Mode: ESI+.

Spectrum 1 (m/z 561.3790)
vs [>50%]: 67.055 [C5H7+]; 93.071 [C7H9+]; 81.071 [C6H9+]; 79.055 [C6H7+]; 561.379 [precursor]; 95.086 [C7H11+]; 91.055 [C7H7+]; 107.086 [C8H11+]. s [15-50%]: 121.101 [C9H13+]; 283.154 [C15H23O5+]; 163.112 [C11H15O+]; 105.070 [C8H9+]; 135.117 [C10H15+]; 111.045 [C6H7O2+]; 145.101 [C11H13+]; 109.102 [C8H13+]; 55.055 [C4H7+]; 131.086 [C10H11+]; 119.086 [C9H11+]; 543.369 [C33H51O6+ (H2O lost)]; 83.050 [C5H7O+]; 69.071 [C5H9+].
-> C33H53O7+; most likely C33H52O7 as [M+H]+. No structure assigned. CE 27.5.

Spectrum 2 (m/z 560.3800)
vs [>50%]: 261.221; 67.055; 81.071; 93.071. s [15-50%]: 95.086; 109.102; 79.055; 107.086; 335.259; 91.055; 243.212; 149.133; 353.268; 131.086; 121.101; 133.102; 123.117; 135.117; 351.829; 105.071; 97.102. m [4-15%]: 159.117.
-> Low-mass fragments fit 149.133 C11H17+, 135.117 C10H15+, 133.102 C10H13+, 131.086 C10H11+, 123.117 C9H15+, 121.101 C9H13+, 109.102 C8H13+, 107.086 C8H11+, 105.071 C8H9+, 97.102 C7H13+, 95.086 C7H11+, 93.071 C7H9+, 91.055 C7H7+, 81.071 C6H9+, 79.055 C6H7+. CE 27.5.

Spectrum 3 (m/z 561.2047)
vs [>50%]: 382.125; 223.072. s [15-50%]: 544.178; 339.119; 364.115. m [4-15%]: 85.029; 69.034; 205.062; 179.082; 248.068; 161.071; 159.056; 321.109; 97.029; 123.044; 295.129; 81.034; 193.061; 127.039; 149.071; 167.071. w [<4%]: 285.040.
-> Ranked ion formulas (unconfirmed): C22H33N4O13+, score 0.68; C23H37N4O8S2+, score 0.29. Assuming C22H33N4O13+: fragments: 544.178 C22H30N3O13+, 382.125 C16H20N3O8+, 364.115 C16H18N3O7+, 339.119 C15H19N2O7+, 321.109 C15H17N2O6+, 295.129 C14H19N2O5+, 248.068 C11H10N3O4+, 223.072 C10H11N2O4+, 205.062 C10H9N2O3+, 193.061 C9H9N2O3+, 179.082 C9H11N2O2+, 167.071 C9H11O3+, 161.071 C9H9N2O+, 159.056 C9H7N2O+, 149.071 C8H9N2O+, 127.039 C6H7O3+, 123.044 C7H7O2+, 97.029 C5H5O2+, 85.029 C4H5O2+, 81.034 C5H5O+, 69.034 C4H5O+. Precursor loses NH3 to 544.178. CE 27.5.

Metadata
Source given for the study: Euonymus alatus
Instrument: Q Exactive
Study: Reference metabolome of Euonymus alatus, several tissues, redundant spectra removed
